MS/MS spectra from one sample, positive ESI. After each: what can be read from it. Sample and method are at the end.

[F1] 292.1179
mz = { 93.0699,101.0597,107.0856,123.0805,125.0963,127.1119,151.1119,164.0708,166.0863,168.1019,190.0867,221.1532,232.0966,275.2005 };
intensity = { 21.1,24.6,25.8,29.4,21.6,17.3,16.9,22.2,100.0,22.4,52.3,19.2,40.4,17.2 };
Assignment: Mass differences fit C2H4O2 to 232.0966. Best ion formula, uncertain: C15H18NO5+. (p = 0.74). It comes off at 208 s.

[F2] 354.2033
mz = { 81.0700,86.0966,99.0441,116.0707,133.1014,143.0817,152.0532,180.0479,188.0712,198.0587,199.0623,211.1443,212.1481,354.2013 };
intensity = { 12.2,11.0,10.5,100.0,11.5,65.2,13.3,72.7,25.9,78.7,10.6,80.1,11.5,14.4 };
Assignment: Small ions: 143.0817 C6H11N2O2+, 116.0707 C5H10NO2+, 81.0700 C6H9+. No confident formula. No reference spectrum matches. It comes off at 209 s.

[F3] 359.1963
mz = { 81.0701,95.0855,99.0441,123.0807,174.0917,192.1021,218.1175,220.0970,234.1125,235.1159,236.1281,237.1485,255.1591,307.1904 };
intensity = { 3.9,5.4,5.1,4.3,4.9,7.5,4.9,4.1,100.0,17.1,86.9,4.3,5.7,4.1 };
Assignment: Best ion formula, uncertain: C20H27N2O4+. Another ion of the same compound would help confirm this. (p = 0.63). It comes off at 212 s.

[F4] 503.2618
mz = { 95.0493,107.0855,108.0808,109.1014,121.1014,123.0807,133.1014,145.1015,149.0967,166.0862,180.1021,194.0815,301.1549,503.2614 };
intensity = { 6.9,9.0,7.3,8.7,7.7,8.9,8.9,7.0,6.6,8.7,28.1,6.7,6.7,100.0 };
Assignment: Small ions: 133.1014 C10H13+, 123.0807 C8H11O+, 107.0855 C8H11+. No confident formula. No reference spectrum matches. It comes off at 217 s.

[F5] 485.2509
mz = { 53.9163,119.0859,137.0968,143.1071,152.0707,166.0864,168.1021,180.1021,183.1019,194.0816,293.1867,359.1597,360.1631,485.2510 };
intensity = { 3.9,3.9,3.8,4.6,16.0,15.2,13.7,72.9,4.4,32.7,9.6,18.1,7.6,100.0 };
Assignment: Ion formula C26H38NaO7+; adduct and structure open. Another ion of the same compound would help confirm this. Some main peaks are unassigned, so the spectrum may be mixed. It comes off at 225 s.

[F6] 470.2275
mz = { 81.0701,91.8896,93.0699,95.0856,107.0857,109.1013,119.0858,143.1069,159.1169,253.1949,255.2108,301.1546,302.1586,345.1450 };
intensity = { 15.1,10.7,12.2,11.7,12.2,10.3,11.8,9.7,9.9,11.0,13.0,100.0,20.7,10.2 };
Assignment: Small ions: 107.0857 C8H11+, 93.0699 C7H9+, 81.0701 C6H9+. No confident formula. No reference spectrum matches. It comes off at 227 s.

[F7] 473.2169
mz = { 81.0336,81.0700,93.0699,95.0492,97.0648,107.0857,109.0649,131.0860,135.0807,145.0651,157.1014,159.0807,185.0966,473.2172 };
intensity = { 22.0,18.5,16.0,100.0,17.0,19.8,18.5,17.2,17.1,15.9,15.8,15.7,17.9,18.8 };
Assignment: Ion C26H33O8+, likely [M+H]+ of C26H32O8; structure open. (p = 0.83). It comes off at 227 s.
Candidates for C26H32O8 [M+H]+, with the chance of each: deoxylimonoic acid, CC1=C2CC(=O)OC(c3ccoc3)C2(C)CCC1C12COC(=O)CC1OC(C)(C)C2CC(=O)O: 0.26 | C=C1C2CCC3(C)C(c4ccoc4)OC(=O)CC13OC1CC(=O)OC(C)(C)C(C(=O)OC)C12C: 0.06 | CC1(C)OC2CC(=O)OCC23C1CC(=O)C1(C)C3CCC2(C)C(c3ccoc3)OC(=O)CC21O: 0.04 | C=C1C2CCC3(C)C(c4ccoc4)OC(=O)CC13OC1CC(=O)C(C)(C)C(C(O)C(=O)O)C12C: 0.04 | other: 0.60

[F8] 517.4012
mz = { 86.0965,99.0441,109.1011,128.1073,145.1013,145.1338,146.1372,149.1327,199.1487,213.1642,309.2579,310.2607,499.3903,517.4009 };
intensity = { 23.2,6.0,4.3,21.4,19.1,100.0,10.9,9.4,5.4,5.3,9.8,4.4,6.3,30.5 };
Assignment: Ion C31H53N2O4+, likely [M+H]+ of C31H52N2O4; structure open. Class: Steroids and steroid derivatives. (p = 0.89). It comes off at 258 s.
Candidates for C31H52N2O4 [M+H]+, with the chance of each: CC(=O)NCCCCCNC(=O)CCC(C)C1CCC2C3CCC4CC(O)CCC4(C)C3CC(=O)C12C (in silico): 0.14 | CC(=O)NCCCCCNC(=O)CCC(C)C1CCC2C3C(O)CC4CC(=O)CCC4(C)C3CCC12C (in silico): 0.04 | other: 0.82

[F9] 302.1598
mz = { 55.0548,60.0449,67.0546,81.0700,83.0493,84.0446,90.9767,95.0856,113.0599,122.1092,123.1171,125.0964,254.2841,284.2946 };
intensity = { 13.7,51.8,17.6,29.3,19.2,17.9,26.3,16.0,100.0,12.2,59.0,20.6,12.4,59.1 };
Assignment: Best ion formula, uncertain: C14H24NO6+. (p = 0.85). It comes off at 294 s.
Candidates for C14H20O6 [M+NH4]+, with the chance of each: C=C(C)C(=O)OCCOC(=O)C1CCCCC1C(=O)O: 0.14 | 10-epi-colletodiol, CC1CC=CC(=O)OC(C)CC(O)C(O)C=CC(=O)O1: 0.08 | other: 0.78

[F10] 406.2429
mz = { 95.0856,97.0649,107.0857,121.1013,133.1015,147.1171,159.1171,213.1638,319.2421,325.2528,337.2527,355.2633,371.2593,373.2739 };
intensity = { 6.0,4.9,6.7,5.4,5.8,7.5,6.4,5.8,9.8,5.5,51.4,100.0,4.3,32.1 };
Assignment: Best ion formula, uncertain: C19H36NO8+. A better scan would help confirm this. Some main peaks are unassigned, so the spectrum may be mixed. It comes off at 298 s.

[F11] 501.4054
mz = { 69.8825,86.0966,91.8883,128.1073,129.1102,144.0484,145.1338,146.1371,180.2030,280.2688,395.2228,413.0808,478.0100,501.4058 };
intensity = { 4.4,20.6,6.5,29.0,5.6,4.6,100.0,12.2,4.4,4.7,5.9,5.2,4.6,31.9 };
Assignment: Small ions: 145.1338 C7H17N2O+, 128.1073 C7H14NO+, 86.0966 C5H12N+. Often a marker: 86.0966 (leucine or isoleucine immonium); isomers are possible. Tentative formulas, best first: C31H53N2O3+ (41% of fragment height). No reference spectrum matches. It comes off at 313 s.

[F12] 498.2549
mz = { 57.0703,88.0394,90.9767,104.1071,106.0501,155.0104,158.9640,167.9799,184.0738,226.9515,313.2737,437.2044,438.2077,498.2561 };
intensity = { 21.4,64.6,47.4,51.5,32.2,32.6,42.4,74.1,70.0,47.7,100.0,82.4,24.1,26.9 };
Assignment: Small ions: 106.0501 C3H8NO3+, 104.1071 C5H14NO+, 88.0394 C3H6NO2+. Often a marker: 104.1071 (choline); isomers are possible. No confident formula. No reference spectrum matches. It comes off at 315 s.

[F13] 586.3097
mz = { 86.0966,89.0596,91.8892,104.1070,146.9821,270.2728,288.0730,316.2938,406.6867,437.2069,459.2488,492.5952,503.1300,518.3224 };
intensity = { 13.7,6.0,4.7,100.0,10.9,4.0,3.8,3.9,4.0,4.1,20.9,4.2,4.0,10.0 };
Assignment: Small ions: 104.1070 C5H14NO+, 89.0596 C4H9O2+, 86.0966 C5H12N+. Often a marker: 104.1070 (choline); isomers are possible. No confident formula. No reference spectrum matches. It comes off at 318 s.

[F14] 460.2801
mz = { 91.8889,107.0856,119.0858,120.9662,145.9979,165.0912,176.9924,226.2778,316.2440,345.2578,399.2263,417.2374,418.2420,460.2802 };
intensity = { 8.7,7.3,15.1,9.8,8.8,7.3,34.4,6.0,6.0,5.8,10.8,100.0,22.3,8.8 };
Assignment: Tentatively the lipid LPE O-16:1 (C21H44NO6P, [M+Na]+). (p = 0.52). It comes off at 325 s.

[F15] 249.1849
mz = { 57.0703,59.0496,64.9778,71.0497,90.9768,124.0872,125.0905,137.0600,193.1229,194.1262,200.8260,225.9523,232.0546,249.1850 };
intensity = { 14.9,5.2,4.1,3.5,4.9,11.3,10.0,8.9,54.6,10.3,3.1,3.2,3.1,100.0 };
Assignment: Mass differences fit C4H8 to 193.1229. [M+H]+ of C16H24O2; best candidate, uncertain: 3',5'-Bis(tert-butyl)-4'-hydroxyacetophenone, CC(=O)c1cc(C(C)(C)C)c(O)c(C(C)(C)C)c1. (p = 0.69). It comes off at 330 s.
Candidates for C16H24O2 [M+H]+, with the chance of each: 3',5'-Bis(tert-butyl)-4'-hydroxyacetophenone, CC(=O)c1cc(C(C)(C)C)c(O)c(C(C)(C)C)c1: 0.69 | methyl 3,5-ditert-butylbenzoate, COC(=O)c1cc(C(C)(C)C)cc(C(C)(C)C)c1: 0.06 | 3,5-ditert-butyl-2-methoxybenzaldehyde, COc1c(C=O)cc(C(C)(C)C)cc1C(C)(C)C: 0.04 | other: 0.21
